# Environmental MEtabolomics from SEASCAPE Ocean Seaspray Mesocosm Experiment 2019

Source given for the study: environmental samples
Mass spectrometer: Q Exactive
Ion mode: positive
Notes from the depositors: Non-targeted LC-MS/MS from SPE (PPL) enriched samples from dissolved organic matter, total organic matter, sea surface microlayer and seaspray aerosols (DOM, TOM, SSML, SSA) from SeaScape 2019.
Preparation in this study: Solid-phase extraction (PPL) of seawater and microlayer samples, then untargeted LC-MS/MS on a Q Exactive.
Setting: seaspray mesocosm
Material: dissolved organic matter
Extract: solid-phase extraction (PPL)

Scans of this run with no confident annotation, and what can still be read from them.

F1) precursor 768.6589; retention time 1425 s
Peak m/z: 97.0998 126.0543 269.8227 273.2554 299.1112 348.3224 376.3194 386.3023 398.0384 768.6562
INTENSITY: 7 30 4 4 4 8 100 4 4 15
ann: - [C6H8NO2+] - - - - [C24H42NO2+] - - [precursor]
Assignment: Tentative composition C48H86N3O4+.

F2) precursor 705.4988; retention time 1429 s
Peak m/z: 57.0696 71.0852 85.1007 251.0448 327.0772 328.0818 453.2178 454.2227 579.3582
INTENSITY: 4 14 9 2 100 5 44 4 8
ann: - [C5H11+] [C6H13+] - [C18H16O4P+] - [C27H34O4P+] - [C36H52O4P+]
Assignment: Tentative composition C45H70O4P+.
Possible structures for C45H69O4P [M+H]+ (probability): tris(2-nonylphenyl) phosphate, CCCCCCCCCc1ccccc1OP(=O)(Oc1ccccc1CCCCCCCCC)Oc1ccccc1CCCCCCCCC: 0.09; tris[2-(7-methyloctyl)phenyl] phosphate, CC(C)CCCCCCc1ccccc1OP(=O)(Oc1ccccc1CCCCCCC(C)C)Oc1ccccc1CCCCCCC(C)C: 0.07; tris(4-nonylphenyl) phosphate, CCCCCCCCCc1ccc(OP(=O)(Oc2ccc(CCCCCCCCC)cc2)Oc2ccc(CCCCCCCCC)cc2)cc1: 0.07; CCCCCCC(C)(C)c1ccc(OP(=O)(Oc2ccc(C(C)(C)CCCCCC)cc2)Oc2ccc(C(C)(C)CCCCCC)cc2)cc1 (in silico): 0.04; not listed: 0.73

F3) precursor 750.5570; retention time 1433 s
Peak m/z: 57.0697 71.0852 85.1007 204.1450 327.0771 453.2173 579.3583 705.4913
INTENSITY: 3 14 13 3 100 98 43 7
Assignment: Fragments with one fitting formula: 85.1007 C6H13+, 71.0852 C5H11+. Formula: undetermined. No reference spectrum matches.

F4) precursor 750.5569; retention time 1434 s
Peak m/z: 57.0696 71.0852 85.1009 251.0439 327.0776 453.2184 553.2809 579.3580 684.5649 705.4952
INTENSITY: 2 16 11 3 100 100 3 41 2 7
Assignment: Fragments with one fitting formula: 85.1009 C6H13+, 71.0852 C5H11+. Formula: undetermined. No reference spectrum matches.

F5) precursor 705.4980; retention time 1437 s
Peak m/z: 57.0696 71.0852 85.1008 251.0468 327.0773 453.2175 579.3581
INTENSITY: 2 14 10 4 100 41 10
ann: - [C5H11+] [C6H13+] - [C18H16O4P+] [C27H34O4P+] [C36H52O4P+]
Assignment: Tentative composition C45H70O4P+. Class: Organic phosphoric acids and derivatives.
Possible structures for C45H69O4P [M+H]+ (probability): tris(2-nonylphenyl) phosphate, CCCCCCCCCc1ccccc1OP(=O)(Oc1ccccc1CCCCCCCCC)Oc1ccccc1CCCCCCCCC: 0.09; tris[2-(7-methyloctyl)phenyl] phosphate, CC(C)CCCCCCc1ccccc1OP(=O)(Oc1ccccc1CCCCCCC(C)C)Oc1ccccc1CCCCCCC(C)C: 0.07; tris(4-nonylphenyl) phosphate, CCCCCCCCCc1ccc(OP(=O)(Oc2ccc(CCCCCCCCC)cc2)Oc2ccc(CCCCCCCCC)cc2)cc1: 0.07; CCCCCCC(C)(C)c1ccc(OP(=O)(Oc2ccc(C(C)(C)CCCCCC)cc2)Oc2ccc(C(C)(C)CCCCCC)cc2)cc1 (in silico): 0.04; not listed: 0.73

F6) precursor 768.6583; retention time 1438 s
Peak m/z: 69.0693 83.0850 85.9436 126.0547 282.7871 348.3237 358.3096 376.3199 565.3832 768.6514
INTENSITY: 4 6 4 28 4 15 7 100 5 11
ann: [C5H9+] [C6H11+] - [C6H8NO2+] - - [C24H40NO+] [C24H42NO2+] - [precursor]
Assignment: Tentative composition C48H86N3O4+.

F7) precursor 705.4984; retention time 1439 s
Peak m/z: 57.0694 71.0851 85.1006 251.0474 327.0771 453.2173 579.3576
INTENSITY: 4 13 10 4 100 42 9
ann: - [C5H11+] [C6H13+] - [C18H16O4P+] [C27H34O4P+] [C36H52O4P+]
Assignment: Tentative composition C45H70O4P+. Class: Organic phosphoric acids and derivatives.
Possible structures for C45H69O4P [M+H]+ (probability): tris(2-nonylphenyl) phosphate, CCCCCCCCCc1ccccc1OP(=O)(Oc1ccccc1CCCCCCCCC)Oc1ccccc1CCCCCCCCC: 0.09; tris[2-(7-methyloctyl)phenyl] phosphate, CC(C)CCCCCCc1ccccc1OP(=O)(Oc1ccccc1CCCCCCC(C)C)Oc1ccccc1CCCCCCC(C)C: 0.07; tris(4-nonylphenyl) phosphate, CCCCCCCCCc1ccc(OP(=O)(Oc2ccc(CCCCCCCCC)cc2)Oc2ccc(CCCCCCCCC)cc2)cc1: 0.07; CCCCCCC(C)(C)c1ccc(OP(=O)(Oc2ccc(C(C)(C)CCCCCC)cc2)Oc2ccc(C(C)(C)CCCCCC)cc2)cc1 (in silico): 0.04; not listed: 0.73

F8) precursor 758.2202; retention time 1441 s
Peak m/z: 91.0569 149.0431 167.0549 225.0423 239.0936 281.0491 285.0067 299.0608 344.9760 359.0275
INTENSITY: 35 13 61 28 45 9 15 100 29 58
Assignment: Reads as siloxane background ion.

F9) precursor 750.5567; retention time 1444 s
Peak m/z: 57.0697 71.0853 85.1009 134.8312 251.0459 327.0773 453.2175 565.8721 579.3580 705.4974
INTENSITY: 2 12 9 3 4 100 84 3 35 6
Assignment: Fragments with one fitting formula: 85.1009 C6H13+, 71.0853 C5H11+. Tentative formulas, best first: C47H77NO4P+ (score 0.29, explains 72%). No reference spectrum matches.

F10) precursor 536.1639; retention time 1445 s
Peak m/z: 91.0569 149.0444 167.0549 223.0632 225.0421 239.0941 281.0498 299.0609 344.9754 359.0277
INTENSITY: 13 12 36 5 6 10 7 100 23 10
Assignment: Reads as siloxane background ion.

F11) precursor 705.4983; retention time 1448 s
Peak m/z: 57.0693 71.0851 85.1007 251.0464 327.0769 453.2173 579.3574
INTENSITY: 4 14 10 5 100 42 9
ann: [C4H9+] [C5H11+] [C6H13+] [C12H12O4P+] [C18H16O4P+] [C27H34O4P+] [C36H52O4P+]
Assignment: Tentative composition C45H70O4P+.
Possible structures for C45H69O4P [M+H]+ (probability): tris(2-nonylphenyl) phosphate, CCCCCCCCCc1ccccc1OP(=O)(Oc1ccccc1CCCCCCCCC)Oc1ccccc1CCCCCCCCC: 0.09; tris[2-(7-methyloctyl)phenyl] phosphate, CC(C)CCCCCCc1ccccc1OP(=O)(Oc1ccccc1CCCCCCC(C)C)Oc1ccccc1CCCCCCC(C)C: 0.07; tris(4-nonylphenyl) phosphate, CCCCCCCCCc1ccc(OP(=O)(Oc2ccc(CCCCCCCCC)cc2)Oc2ccc(CCCCCCCCC)cc2)cc1: 0.07; CCCCCCC(C)(C)c1ccc(OP(=O)(Oc2ccc(C(C)(C)CCCCCC)cc2)Oc2ccc(C(C)(C)CCCCCC)cc2)cc1 (in silico): 0.04; not listed: 0.73

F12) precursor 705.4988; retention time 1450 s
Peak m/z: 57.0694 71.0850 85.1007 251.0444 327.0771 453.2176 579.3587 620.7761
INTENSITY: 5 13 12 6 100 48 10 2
ann: [C4H9+] [C5H11+] [C6H13+] - [C18H16O4P+] [C27H34O4P+] [C36H52O4P+] -
Assignment: Tentative composition C45H70O4P+. Class: Organic phosphoric acids and derivatives.
Possible structures for C45H69O4P [M+H]+ (probability): tris(2-nonylphenyl) phosphate, CCCCCCCCCc1ccccc1OP(=O)(Oc1ccccc1CCCCCCCCC)Oc1ccccc1CCCCCCCCC: 0.09; tris[2-(7-methyloctyl)phenyl] phosphate, CC(C)CCCCCCc1ccccc1OP(=O)(Oc1ccccc1CCCCCCC(C)C)Oc1ccccc1CCCCCCC(C)C: 0.07; tris(4-nonylphenyl) phosphate, CCCCCCCCCc1ccc(OP(=O)(Oc2ccc(CCCCCCCCC)cc2)Oc2ccc(CCCCCCCCC)cc2)cc1: 0.07; CCCCCCC(C)(C)c1ccc(OP(=O)(Oc2ccc(C(C)(C)CCCCCC)cc2)Oc2ccc(C(C)(C)CCCCCC)cc2)cc1 (in silico): 0.04; not listed: 0.73

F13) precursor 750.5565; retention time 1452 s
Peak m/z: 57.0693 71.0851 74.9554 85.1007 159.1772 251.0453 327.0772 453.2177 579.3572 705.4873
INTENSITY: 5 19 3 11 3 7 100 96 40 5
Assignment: Fragments with one fitting formula: 85.1007 C6H13+, 71.0851 C5H11+, 57.0693 C4H9+. Tentative formulas, best first: C47H77NO4P+ (score 0.23, explains 67%). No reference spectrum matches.

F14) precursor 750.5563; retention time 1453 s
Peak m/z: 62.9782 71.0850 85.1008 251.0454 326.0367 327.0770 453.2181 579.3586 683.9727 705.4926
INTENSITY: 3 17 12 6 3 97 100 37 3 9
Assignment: Fragments with one fitting formula: 85.1008 C6H13+, 71.0850 C5H11+. Tentative formulas, best first: C47H77NO4P+ (score 0.18, explains 64%). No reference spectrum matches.

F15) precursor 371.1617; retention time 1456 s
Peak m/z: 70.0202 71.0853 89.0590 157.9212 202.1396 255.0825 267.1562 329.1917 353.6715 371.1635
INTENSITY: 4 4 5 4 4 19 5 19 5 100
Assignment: Fragments with one fitting formula: 89.0590 C4H9O2+, 71.0853 C5H11+. Possible markers: 89.0590 (polyethylene glycol unit). Formula: undetermined. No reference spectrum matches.

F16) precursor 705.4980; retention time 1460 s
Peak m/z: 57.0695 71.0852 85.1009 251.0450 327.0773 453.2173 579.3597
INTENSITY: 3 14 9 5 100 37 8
ann: - [C5H11+] [C6H13+] [C12H12O4P+] [C18H16O4P+] [C27H34O4P+] [C36H52O4P+]
Assignment: Tentative composition C45H70O4P+. Class: Organic phosphoric acids and derivatives.
Possible structures for C45H69O4P [M+H]+ (probability): tris(2-nonylphenyl) phosphate, CCCCCCCCCc1ccccc1OP(=O)(Oc1ccccc1CCCCCCCCC)Oc1ccccc1CCCCCCCCC: 0.09; tris[2-(7-methyloctyl)phenyl] phosphate, CC(C)CCCCCCc1ccccc1OP(=O)(Oc1ccccc1CCCCCCC(C)C)Oc1ccccc1CCCCCCC(C)C: 0.07; tris(4-nonylphenyl) phosphate, CCCCCCCCCc1ccc(OP(=O)(Oc2ccc(CCCCCCCCC)cc2)Oc2ccc(CCCCCCCCC)cc2)cc1: 0.07; CCCCCCC(C)(C)c1ccc(OP(=O)(Oc2ccc(C(C)(C)CCCCCC)cc2)Oc2ccc(C(C)(C)CCCCCC)cc2)cc1 (in silico): 0.04; not listed: 0.73

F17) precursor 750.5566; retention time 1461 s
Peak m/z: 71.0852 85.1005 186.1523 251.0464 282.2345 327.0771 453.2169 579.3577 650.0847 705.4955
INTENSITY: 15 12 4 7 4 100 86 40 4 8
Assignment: Fragments with one fitting formula: 85.1005 C6H13+, 71.0852 C5H11+. Tentative formulas, best first: C47H77NO4P+ (score 0.21, explains 76%). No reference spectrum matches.

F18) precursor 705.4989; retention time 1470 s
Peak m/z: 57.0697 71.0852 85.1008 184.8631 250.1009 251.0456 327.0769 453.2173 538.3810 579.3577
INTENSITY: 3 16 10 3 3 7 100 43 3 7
ann: - [C5H11+] [C6H13+] - - [C12H12O4P+] [C18H16O4P+] [C27H34O4P+] - [C36H52O4P+]
Assignment: Tentative composition C45H70O4P+. Class: Organic phosphoric acids and derivatives.
Possible structures for C45H69O4P [M+H]+ (probability): tris(2-nonylphenyl) phosphate, CCCCCCCCCc1ccccc1OP(=O)(Oc1ccccc1CCCCCCCCC)Oc1ccccc1CCCCCCCCC: 0.09; tris[2-(7-methyloctyl)phenyl] phosphate, CC(C)CCCCCCc1ccccc1OP(=O)(Oc1ccccc1CCCCCCC(C)C)Oc1ccccc1CCCCCCC(C)C: 0.07; tris(4-nonylphenyl) phosphate, CCCCCCCCCc1ccc(OP(=O)(Oc2ccc(CCCCCCCCC)cc2)Oc2ccc(CCCCCCCCC)cc2)cc1: 0.07; CCCCCCC(C)(C)c1ccc(OP(=O)(Oc2ccc(C(C)(C)CCCCCC)cc2)Oc2ccc(C(C)(C)CCCCCC)cc2)cc1 (in silico): 0.04; not listed: 0.73

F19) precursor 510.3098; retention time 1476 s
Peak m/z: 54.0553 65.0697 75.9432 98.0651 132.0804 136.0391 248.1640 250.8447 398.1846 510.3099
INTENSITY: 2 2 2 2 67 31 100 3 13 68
ann: - - - - [C9H10N+] [C7H6NO2+] [C15H22NO2+] - [C25H24N3O2+] [precursor]
Assignment: [M+H]+ of C33H39N3O2, probably Cyasorb, CCCCCCCCOc1ccc(-c2nc(-c3ccc(C)cc3C)nc(-c3ccc(C)cc3C)n2)c(O)c1. Class: Phenol ethers.
Possible structures for C33H39N3O2 [M+H]+ (probability): Cyasorb, CCCCCCCCOc1ccc(-c2nc(-c3ccc(C)cc3C)nc(-c3ccc(C)cc3C)n2)c(O)c1: 0.82; CCCCC(CC)COc1ccc(-c2nc(-c3ccc(C)cc3C)nc(-c3ccc(C)cc3C)n2)c(O)c1: 0.03; not listed: 0.15

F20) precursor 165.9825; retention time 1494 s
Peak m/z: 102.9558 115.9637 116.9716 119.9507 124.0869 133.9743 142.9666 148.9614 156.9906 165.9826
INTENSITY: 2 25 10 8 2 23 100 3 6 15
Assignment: Reads as inorganic or metal-containing ion.

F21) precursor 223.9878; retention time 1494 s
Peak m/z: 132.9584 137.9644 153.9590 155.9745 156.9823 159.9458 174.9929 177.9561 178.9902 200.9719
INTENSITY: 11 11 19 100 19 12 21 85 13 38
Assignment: Reads as inorganic or metal-containing ion.

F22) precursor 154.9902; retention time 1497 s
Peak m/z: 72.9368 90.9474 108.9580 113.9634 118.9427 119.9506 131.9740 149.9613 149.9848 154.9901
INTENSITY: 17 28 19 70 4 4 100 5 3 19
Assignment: Reads as inorganic or metal-containing ion.

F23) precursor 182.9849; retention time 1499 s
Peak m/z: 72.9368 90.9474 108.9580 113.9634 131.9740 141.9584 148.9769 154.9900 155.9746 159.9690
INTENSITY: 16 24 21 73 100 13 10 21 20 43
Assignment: Reads as inorganic or metal-containing ion.

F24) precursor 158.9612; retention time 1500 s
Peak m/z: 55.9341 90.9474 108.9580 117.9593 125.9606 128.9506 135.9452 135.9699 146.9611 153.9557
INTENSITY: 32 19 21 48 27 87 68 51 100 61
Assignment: Reads as inorganic or metal-containing ion.

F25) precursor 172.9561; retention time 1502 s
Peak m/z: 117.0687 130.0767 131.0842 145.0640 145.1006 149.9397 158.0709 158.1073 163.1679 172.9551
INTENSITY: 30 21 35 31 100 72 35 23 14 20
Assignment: Reads as inorganic or metal-containing ion. This scan alone may not settle the call.

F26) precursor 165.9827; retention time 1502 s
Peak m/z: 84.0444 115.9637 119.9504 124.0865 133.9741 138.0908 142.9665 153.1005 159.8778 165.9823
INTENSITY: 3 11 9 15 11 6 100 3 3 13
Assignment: Reads as inorganic or metal-containing ion.

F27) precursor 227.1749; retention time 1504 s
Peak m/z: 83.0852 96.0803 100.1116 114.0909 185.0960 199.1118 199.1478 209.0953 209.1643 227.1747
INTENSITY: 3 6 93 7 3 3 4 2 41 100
ann: - [C6H10N+] [C6H14N+] [C6H12NO+] - - - - [C12H21N2O+ (loss of H2O)] [precursor]
Assignment: Likely formula C12H22N2O2 ([M+H]+, ion C12H23N2O2+).
Possible structures for C12H22N2O2 [M+H]+ (probability): 1,8-diazacyclotetradecane-2,7-dione, O=C1CCCCC(=O)NCCCCCCN1: 0.37; not listed: 0.63

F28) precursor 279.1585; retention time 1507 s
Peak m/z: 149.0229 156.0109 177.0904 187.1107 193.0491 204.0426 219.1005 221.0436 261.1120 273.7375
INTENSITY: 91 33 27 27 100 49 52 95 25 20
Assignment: Tentative composition C16H23O4+.

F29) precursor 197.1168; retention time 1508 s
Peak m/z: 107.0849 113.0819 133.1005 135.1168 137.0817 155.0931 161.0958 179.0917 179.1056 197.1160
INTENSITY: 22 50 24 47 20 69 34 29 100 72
ann: [C8H11+ (loss of C3H6O3)] - [C10H13+ (loss of CH2O2 + H2O)] [C10H15+ (loss of CH2O3)] - - [C11H13O+ (loss of 2 H2O)] - [C11H15O2+ (loss of H2O)] [precursor]
Assignment: [M+H]+ of C11H16O3, probably Loliolide, CC1(C)CC(O)CC2(C)OC(=O)C=C12.
Possible structures for C11H16O3 [M+H]+ (probability): Loliolide, CC1(C)CC(O)CC2(C)OC(=O)C=C12: 0.78; not listed: 0.22

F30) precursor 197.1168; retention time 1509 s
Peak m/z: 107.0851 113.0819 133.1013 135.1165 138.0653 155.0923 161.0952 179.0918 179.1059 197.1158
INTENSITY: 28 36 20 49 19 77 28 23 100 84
ann: [C8H11+ (loss of C3H6O3)] - [C10H13+ (loss of CH2O2 + H2O)] [C10H15+ (loss of CH2O3)] - - [C11H13O+ (loss of 2 H2O)] - [C11H15O2+ (loss of H2O)] [precursor]
Assignment: [M+H]+ of C11H16O3, probably Loliolide, CC1(C)CC(O)CC2(C)OC(=O)C=C12.
Possible structures for C11H16O3 [M+H]+ (probability): Loliolide, CC1(C)CC(O)CC2(C)OC(=O)C=C12: 0.77; not listed: 0.23
